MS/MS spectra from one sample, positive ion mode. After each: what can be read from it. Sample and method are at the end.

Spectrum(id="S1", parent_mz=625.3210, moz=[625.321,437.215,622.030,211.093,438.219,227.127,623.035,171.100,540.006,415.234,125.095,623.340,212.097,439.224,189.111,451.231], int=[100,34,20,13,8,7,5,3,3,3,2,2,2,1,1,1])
Tentative composition C30H50NaO12+. Retention time: 6.4 min.
Peak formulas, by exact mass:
625.321 = C30H50NaO12+ precursor
415.234 = C21H35O8+
227.127 = C12H19O4+
189.111 = C9H17O4+
171.100 = C9H15O3+
125.095 = C8H13O+

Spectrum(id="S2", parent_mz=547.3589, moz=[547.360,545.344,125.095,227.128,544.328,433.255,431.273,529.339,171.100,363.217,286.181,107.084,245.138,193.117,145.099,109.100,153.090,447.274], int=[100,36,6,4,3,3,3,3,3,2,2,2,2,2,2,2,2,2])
Tentative composition C30H52NaO7+. A better scan would help confirm this. Retention time: 6.5 min.

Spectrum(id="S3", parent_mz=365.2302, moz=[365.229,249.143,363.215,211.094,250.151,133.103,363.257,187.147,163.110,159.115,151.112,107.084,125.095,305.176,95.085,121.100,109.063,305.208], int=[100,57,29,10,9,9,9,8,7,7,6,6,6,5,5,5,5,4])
Tentative formulas, best first: C19H34NaO5+ (82% of fragment height). By mass alone: 151.112 C10H15O+, 121.100 C9H13+, 95.085 C7H11+. Retention time: 6.5 min.

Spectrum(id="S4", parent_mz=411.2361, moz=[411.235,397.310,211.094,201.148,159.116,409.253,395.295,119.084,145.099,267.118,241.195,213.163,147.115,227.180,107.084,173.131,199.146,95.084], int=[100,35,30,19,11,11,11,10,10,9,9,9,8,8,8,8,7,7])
Ion formula C20H36NaO7+; adduct and structure open. Likely class: Glycerolipids. Retention time: 6.6 min.
Peak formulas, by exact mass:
411.235 = C20H36NaO7+ precursor
267.118 = C12H20NaO5+
241.195 = C18H25+
227.180 = C17H23+
213.163 = C16H21+
201.148 = C11H21O3+
173.131 = C13H17+
159.116 = C12H15+
119.084 = C9H11+
107.084 = C8H11+

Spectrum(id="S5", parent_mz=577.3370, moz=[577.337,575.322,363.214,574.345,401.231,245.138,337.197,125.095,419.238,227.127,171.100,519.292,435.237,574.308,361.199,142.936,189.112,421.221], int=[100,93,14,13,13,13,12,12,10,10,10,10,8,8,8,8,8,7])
Tentative formulas, best first: C32H49O9+ (91% of fragment height). Retention time: 6.7 min.

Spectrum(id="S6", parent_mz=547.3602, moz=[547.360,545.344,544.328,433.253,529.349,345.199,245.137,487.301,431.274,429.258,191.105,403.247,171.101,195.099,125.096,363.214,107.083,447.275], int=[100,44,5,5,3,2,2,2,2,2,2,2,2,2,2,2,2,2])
Tentative composition C30H52NaO7+. A better scan would help confirm this. Retention time: 6.7 min.

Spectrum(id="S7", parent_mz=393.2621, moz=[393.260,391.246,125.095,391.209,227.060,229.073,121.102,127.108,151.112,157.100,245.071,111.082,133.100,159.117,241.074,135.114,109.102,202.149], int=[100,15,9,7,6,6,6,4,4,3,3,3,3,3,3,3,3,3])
Tentative composition C23H37O5+. Retention time: 6.7 min.

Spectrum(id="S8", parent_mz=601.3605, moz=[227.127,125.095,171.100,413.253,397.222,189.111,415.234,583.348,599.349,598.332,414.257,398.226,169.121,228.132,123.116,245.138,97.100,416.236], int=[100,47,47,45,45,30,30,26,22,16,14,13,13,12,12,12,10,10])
Tentative formulas, best first: C31H53O11+ (95% of fragment height). The first would be C31H52O11 as [M+H]+. Assuming C31H53O11+: fragment formulas: 583.348 C31H51O10+, 415.234 C21H35O8+, 413.253 C22H37O7+, 397.222 C21H33O7+, 245.138 C12H21O5+, 227.127 C12H19O4+, 189.111 C9H17O4+, 171.100 C9H15O3+, 169.121 C10H17O2+, 125.095 C8H13O+, 123.116 C9H15+, 97.100 C7H13+. Neutral losses: H2O to 583.348. Retention time: 6.8 min.

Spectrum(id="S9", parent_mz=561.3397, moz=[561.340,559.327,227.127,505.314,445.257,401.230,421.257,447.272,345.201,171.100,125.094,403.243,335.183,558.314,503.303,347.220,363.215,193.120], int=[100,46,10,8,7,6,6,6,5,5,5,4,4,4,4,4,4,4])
Tentative formulas, best first: C32H49O8+ (92% of fragment height). Assuming C32H49O8+: main product ions: 505.314 C29H45O7+, 447.272 C26H39O6+, 445.257 C26H37O6+, 421.257 C24H37O6+, 403.243 C24H35O5+, 401.230 C24H33O5+, 363.215 C21H31O5+, 347.220 C21H31O4+, 345.201 C21H29O4+, 335.183 C19H27O5+, 227.127 C12H19O4+, 193.120 C12H17O2+, 171.100 C9H15O3+, 125.094 C8H13O+. Retention time: 6.8 min.

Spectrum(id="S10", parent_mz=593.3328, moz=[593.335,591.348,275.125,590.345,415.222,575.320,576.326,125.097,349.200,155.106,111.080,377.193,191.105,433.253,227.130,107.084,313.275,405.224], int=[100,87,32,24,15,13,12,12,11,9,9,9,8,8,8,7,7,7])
Neutral losses: H2O to 575.320. By mass alone: 125.097 C8H13O+. Retention time: 6.9 min.

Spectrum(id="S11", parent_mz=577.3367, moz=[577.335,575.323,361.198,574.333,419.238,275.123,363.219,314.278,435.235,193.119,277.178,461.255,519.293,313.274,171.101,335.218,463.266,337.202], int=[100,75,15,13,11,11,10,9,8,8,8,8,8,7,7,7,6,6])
Tentative formulas, best first: C33H45N4O5+ (94% of fragment height). Retention time: 6.9 min.

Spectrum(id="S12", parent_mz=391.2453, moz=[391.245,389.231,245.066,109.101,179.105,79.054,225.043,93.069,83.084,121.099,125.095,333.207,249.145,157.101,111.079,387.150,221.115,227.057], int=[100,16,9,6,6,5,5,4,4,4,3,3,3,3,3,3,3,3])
Tentative composition C21H36NaO5+. A better scan would help confirm this. Retention time: 6.9 min.
Peak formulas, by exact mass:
391.245 = C21H36NaO5+ precursor
179.105 = C11H15O2+
157.101 = C12H13+
125.095 = C8H13O+
111.079 = C7H11O+
109.101 = C8H13+
93.069 = C7H9+
83.084 = C6H11+
79.054 = C6H7+

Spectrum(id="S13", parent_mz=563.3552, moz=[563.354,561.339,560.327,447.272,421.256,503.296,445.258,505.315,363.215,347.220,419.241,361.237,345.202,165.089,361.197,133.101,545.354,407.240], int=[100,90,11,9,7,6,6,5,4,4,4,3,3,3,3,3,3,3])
Tentative formulas, best first: C32H51O8+ (93% of fragment height). Retention time: 6.9 min.

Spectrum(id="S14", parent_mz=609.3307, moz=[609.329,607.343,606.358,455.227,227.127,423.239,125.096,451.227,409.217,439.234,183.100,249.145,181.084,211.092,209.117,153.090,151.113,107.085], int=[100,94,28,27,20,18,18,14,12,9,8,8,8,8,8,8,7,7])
Unknown. Retention time: 6.9 min.

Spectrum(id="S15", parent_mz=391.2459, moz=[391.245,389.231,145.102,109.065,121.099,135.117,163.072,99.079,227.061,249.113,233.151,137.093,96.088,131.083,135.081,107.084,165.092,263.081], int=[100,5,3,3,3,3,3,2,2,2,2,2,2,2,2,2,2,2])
Tentative composition C21H36NaO5+. A better scan would help confirm this. Retention time: 7.0 min.
Peak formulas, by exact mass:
391.245 = C21H36NaO5+ precursor
163.072 = C8H12NaO2+
145.102 = C11H13+
137.093 = C7H14NaO+
135.117 = C10H15+
135.081 = C9H11O+
109.065 = C7H9O+
99.079 = C6H11O+

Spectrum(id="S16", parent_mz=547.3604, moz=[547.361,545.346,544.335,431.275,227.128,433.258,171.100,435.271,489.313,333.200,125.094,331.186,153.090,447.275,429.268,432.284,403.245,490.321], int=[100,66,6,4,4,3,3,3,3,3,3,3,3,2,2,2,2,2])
Tentative composition C30H52NaO7+. A better scan would help confirm this. Retention time: 7.0 min.

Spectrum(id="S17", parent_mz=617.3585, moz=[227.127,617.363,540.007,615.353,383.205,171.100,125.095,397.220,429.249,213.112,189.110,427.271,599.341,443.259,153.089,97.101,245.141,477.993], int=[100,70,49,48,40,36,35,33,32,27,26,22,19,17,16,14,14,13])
Neutral losses: H2O to 599.341. By mass alone: 97.101 C7H13+. Retention time: 7.0 min.

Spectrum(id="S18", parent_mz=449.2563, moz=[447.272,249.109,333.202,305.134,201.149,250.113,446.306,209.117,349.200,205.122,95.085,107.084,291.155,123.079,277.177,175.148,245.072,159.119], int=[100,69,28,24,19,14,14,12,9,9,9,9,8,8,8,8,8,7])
By mass alone: 95.085 C7H11+. Retention time: 7.1 min.

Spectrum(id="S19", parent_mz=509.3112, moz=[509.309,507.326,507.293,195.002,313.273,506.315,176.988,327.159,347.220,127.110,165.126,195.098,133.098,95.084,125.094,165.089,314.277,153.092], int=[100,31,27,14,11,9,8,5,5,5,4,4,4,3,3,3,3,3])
Not annotated. Retention time: 7.2 min.

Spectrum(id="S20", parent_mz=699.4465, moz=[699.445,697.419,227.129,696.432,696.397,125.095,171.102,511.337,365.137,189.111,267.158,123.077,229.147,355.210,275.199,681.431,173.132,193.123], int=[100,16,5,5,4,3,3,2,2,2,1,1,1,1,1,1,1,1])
Tentative formulas, best first: C43H57F2N4O2+ (86% of fragment height). Retention time: 7.2 min.

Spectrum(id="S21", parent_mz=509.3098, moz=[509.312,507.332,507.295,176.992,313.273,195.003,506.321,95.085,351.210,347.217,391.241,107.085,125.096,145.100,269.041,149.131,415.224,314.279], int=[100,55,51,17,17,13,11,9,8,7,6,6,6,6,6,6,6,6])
By mass alone: 145.100 C11H13+, 107.085 C8H11+, 95.085 C7H11+. Retention time: 7.2 min.

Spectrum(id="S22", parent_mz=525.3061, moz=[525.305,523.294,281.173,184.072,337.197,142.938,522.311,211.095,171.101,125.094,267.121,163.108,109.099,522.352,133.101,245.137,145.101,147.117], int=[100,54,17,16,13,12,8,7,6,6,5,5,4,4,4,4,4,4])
By mass alone: 145.101 C11H13+. Retention time: 7.2 min.

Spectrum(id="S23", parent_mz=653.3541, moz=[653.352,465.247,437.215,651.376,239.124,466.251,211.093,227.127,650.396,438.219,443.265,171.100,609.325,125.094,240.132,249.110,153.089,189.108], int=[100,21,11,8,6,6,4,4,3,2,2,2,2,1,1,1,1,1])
Tentative composition C32H54NaO12+. Retention time: 7.2 min.
Peak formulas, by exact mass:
653.352 = C32H54NaO12+ precursor
443.265 = C23H39O8+
227.127 = C12H19O4+
171.100 = C9H15O3+
153.089 = C9H13O2+
125.094 = C8H13O+

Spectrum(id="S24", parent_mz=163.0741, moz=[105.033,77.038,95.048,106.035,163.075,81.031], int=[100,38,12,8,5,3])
Tentative composition C10H11O2+. A better scan would help confirm this. Retention time: 7.3 min.
Peak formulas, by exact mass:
163.075 = C10H11O2+ precursor
105.033 = C7H5O+
95.048 = C6H7O+
77.038 = C6H5+
Structure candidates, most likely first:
0.25 Benzoylacetone, CC(=O)CC(=O)c1ccccc1 as [M+H]+
0.04 2-hydroxypropyl benzoate, CC(O)COC(=O)c1ccccc1 as [M+H-H2O]+
0.03 Allyl benzoate, C=CCOC(=O)c1ccccc1 as [M+H]+
0.68 something else

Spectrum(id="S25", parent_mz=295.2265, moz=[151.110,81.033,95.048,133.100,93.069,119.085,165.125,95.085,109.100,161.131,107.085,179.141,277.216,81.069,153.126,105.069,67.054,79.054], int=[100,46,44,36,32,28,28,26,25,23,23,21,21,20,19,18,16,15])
Tentatively the lipid FA 18:3;O (C18H30O3, [M+H]+). Retention time: 7.3 min.
Peak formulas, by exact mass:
277.216 = C18H29O2+
179.141 = C12H19O+
165.125 = C11H17O+
161.131 = C12H17+
153.126 = C10H17O+
151.110 = C10H15O+
133.100 = C10H13+
119.085 = C9H11+
109.100 = C8H13+
107.085 = C8H11+
105.069 = C8H9+
95.085 = C7H11+
95.048 = C6H7O+
93.069 = C7H9+
81.069 = C6H9+
81.033 = C5H5O+
79.054 = C6H7+
67.054 = C5H7+

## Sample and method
Organism or sample type: Homo sapiens
MS platform: maXis
Study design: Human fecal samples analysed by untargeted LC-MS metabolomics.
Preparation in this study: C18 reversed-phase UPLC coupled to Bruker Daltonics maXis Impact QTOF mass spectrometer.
This injection: material: feces; method: C18 reversed-phase UPLC, Bruker maXis Impact QTOF
Title: ONR - Human- QTOF
